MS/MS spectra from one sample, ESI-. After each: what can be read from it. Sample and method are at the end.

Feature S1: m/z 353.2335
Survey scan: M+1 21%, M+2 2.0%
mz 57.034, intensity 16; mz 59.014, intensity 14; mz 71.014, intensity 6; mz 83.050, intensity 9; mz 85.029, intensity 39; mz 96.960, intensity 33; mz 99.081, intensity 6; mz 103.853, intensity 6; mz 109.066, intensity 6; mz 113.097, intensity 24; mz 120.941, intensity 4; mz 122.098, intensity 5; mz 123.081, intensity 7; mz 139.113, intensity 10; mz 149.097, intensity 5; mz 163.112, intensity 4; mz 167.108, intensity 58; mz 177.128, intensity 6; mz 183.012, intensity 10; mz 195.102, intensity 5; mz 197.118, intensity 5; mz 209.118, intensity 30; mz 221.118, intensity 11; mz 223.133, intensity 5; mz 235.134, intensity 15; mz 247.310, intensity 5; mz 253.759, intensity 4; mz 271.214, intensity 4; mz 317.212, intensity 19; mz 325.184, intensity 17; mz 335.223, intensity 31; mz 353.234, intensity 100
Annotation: Tentatively the lipid FA 20:3;O3 (C20H34O5, [M-H]-). Elutes at 9.5 min. CE 35.
Annotated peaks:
- m/z 353.234 precursor
- m/z 335.223 C20H31O4- (loss of H2O)
- m/z 317.212 C20H29O3- (loss of 2 H2O)
- m/z 235.134 C14H19O3-
- m/z 223.133 C13H19O3-
- m/z 221.118 C13H17O3-
- m/z 209.118 C12H17O3-
- m/z 197.118 C11H17O3-
- m/z 195.102 C11H15O3-
- m/z 177.128 C12H17O-
- m/z 167.108 C10H15O2-
- m/z 163.112 C11H15O-
- m/z 149.097 C10H13O-
- m/z 139.113 C9H15O-
- m/z 123.081 C8H11O-
- m/z 113.097 C7H13O-
- m/z 109.066 C7H9O-
- m/z 99.081 C6H11O-
- m/z 85.029 C4H5O2-
- m/z 83.050 C5H7O-
- m/z 71.014 C3H3O2-
- m/z 59.014 C2H3O2-
- m/z 57.034 C3H5O-

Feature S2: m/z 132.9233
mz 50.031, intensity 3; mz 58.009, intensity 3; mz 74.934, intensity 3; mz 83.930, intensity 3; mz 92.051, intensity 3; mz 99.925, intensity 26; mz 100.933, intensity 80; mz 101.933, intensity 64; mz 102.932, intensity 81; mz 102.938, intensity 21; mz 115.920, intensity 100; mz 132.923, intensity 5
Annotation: Likely inorganic or metal-containing ion. Elutes at 9.5 min. CE 35.

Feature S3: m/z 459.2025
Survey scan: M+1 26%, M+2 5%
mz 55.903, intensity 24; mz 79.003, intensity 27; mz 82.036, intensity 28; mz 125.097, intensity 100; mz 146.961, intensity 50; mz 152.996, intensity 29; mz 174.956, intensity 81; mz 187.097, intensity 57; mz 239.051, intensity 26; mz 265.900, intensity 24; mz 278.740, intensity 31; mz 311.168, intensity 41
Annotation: Best ion formula, uncertain: C25H31O8-. Elutes at 9.5 min. CE 35.

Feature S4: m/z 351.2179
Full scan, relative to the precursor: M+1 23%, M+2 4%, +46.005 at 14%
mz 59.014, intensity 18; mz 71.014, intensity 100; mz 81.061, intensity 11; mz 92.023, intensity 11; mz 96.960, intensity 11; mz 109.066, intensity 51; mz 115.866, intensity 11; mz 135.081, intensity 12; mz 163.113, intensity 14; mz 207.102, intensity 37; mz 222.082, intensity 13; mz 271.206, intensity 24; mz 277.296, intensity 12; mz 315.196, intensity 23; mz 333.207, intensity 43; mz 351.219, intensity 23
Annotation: [M-H]- of C20H32O5; best candidate, uncertain: Prostaglandin E2, CCCCCC(O)C=CC1C(O)CC(=O)C1CC=CCCCC(=O)O. Class: Fatty Acyls. Elutes at 9.5 min. CE 35.
Chance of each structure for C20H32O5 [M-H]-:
- Prostaglandin E2, CCCCCC(O)C=CC1C(O)CC(=O)C1CC=CCCCC(=O)O: 63%
- CCCCCCC(O)C=CC1C(=O)CC(O)C1C=CCCCC(=O)O: 9%
- Prostaglandin H2, CCCCCC(O)C=CC1C2CC(OO2)C1CC=CCCCC(=O)O: 8%
- Thromboxane A2, CCCCCC(O)C=CC1OC2CC(O2)C1CC=CCCCC(=O)O: 7%
- not listed: 13%
Annotated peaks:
- m/z 351.219 precursor
- m/z 333.207 C20H29O4- (loss of H2O)
- m/z 315.196 C20H27O3- (loss of 2 H2O)
- m/z 271.206 C19H27O- (loss of CH4O4)
- m/z 207.102 C12H15O3-
- m/z 163.113 C11H15O-
- m/z 135.081 C9H11O-
- m/z 109.066 C7H9O-
- m/z 71.014 C3H3O2-
- m/z 59.014 C2H3O2-

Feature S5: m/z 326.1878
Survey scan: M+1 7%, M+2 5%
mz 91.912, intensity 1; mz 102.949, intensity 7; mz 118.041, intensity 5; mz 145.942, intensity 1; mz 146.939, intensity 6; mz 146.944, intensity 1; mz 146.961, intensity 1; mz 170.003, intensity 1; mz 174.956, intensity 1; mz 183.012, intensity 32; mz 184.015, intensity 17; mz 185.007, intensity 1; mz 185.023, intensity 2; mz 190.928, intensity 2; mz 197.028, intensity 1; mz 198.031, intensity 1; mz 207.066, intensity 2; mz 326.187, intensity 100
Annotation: The ion is C18H29O3S-. The selected precursor is its M+1 isotope peak. Elutes at 9.5 min. CE 35.

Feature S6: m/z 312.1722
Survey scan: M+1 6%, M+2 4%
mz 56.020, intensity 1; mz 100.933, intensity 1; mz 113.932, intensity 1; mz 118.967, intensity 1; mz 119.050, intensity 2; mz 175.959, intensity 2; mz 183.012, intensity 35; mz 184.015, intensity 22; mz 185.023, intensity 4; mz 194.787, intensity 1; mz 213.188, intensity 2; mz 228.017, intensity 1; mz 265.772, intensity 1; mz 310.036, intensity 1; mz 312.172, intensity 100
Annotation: Likely formula C17H28O3S ([M-H]-, ion C17H27O3S-). Class: Benzene and substituted derivatives. The selected precursor is its M+1 isotope peak. Elutes at 9.5 min. CE 35.

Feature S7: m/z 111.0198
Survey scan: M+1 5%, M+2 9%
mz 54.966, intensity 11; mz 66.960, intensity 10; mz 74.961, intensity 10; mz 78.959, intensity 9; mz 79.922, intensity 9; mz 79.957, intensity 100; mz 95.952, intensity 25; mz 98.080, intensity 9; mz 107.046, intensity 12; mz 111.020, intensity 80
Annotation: Likely inorganic or metal-containing ion. Elutes at 9.5 min. CE 35.

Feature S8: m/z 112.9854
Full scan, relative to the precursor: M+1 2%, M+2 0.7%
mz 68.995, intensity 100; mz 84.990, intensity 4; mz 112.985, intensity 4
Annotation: [M-H]- of C2HF3O2, probably Trifluoroacetic acid, O=C(O)C(F)(F)F. Elutes at 9.5 min. CE 35.
Chance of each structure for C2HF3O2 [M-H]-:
- Trifluoroacetic acid, O=C(O)C(F)(F)F: 81%
- not listed: 19%
Annotated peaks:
- m/z 112.985 precursor
- m/z 68.995 CF3- (loss of CO2)

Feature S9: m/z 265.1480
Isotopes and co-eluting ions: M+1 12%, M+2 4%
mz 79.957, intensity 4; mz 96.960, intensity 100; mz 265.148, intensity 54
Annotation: [M-H]- of C12H26O4S; probably Dodecyl sulfate, CCCCCCCCCCCCOS(=O)(=O)O or a near isomer. Class: Organic sulfuric acids and derivatives. Elutes at 9.6 min. CE 35.
Chance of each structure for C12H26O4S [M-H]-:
- Dodecyl sulfate, CCCCCCCCCCCCOS(=O)(=O)O: 73%
- not listed: 27%
Annotated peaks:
- m/z 265.148 precursor
- m/z 96.960 HO4S-

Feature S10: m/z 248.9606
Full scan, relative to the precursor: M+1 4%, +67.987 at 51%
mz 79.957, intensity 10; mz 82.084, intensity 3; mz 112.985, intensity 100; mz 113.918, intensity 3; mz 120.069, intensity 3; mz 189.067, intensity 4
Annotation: Likely inorganic or metal-containing ion. Elutes at 9.6 min. CE 35.

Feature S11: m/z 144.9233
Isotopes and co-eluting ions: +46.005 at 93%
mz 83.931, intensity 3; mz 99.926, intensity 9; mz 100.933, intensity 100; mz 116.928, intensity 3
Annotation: Likely inorganic or metal-containing ion. Elutes at 9.6 min. CE 35.

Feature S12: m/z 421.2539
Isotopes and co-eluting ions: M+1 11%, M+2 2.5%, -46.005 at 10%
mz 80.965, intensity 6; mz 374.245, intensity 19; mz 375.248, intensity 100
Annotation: The ion is C22H34N3O5-. The selected precursor is its M+1 isotope peak. Elutes at 9.6 min. CE 35.

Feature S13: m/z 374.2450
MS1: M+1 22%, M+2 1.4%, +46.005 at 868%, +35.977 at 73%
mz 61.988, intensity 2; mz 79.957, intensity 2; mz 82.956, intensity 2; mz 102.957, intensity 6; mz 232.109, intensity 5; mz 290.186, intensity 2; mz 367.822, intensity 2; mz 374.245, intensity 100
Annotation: Best ion formula, uncertain: C21H32N3O3-. Elutes at 9.6 min. CE 35.

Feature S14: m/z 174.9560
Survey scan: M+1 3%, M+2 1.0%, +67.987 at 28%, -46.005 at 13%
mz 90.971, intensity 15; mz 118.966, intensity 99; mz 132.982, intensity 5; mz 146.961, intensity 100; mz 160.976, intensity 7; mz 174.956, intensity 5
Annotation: Probably not a sample metabolite as such: calcium adduct ion, CaC3H3O6-. Elutes at 9.6 min. CE 35.

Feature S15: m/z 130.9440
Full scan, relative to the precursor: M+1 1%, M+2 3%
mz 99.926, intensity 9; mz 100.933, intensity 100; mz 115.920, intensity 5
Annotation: Likely inorganic or metal-containing ion. Elutes at 9.6 min. CE 35.

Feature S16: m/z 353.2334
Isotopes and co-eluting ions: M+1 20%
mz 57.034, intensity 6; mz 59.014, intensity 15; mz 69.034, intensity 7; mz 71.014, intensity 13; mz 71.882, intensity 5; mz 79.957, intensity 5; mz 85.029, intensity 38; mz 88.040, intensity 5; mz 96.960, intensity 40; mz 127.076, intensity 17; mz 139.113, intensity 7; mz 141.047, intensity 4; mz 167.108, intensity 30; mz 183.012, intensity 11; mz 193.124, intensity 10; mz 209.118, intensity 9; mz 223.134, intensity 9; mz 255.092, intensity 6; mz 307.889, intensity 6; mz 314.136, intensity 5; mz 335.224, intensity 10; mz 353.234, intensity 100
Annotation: Best ion formula, uncertain: C20H33O5-. Elutes at 9.6 min. CE 35.
Annotated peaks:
- m/z 353.234 precursor
- m/z 223.134 C13H19O3-
- m/z 209.118 C12H17O3-
- m/z 193.124 C12H17O2-
- m/z 167.108 C10H15O2-
- m/z 139.113 C9H15O-
- m/z 127.076 C7H11O2-
- m/z 85.029 C4H5O2-
- m/z 71.014 C3H3O2-
- m/z 69.034 C4H5O-
- m/z 59.014 C2H3O2-
- m/z 57.034 C3H5O-

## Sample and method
Source: Homo sapiens
MS platform: Thermo Fusion Tribrid Orbitrap
Clinical group: ulcerative colitis
Material: colon biopsy
Treatment: before FMT-AID
This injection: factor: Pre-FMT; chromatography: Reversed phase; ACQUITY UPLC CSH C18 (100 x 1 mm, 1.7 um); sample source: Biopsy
Title: Assessment of the effects of Faecal microbiota transplantation with anti-inflammatory diet (FMT-AID) on mucosal metabolome in patients with ulcerative colitis.
Accession: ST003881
